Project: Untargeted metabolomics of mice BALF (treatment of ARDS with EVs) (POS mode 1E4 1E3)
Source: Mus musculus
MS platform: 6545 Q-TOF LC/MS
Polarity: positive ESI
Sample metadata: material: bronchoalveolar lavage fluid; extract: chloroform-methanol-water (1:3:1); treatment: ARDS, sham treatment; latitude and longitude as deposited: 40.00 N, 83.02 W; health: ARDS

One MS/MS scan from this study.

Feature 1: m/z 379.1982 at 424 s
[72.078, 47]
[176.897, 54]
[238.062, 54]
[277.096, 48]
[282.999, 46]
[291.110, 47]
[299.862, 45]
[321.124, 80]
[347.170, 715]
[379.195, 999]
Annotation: Neutral losses: CH4O to 347.170. Candidate ion formulas, none certain: C18H27N4O5+ (48% of fragment height). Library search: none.
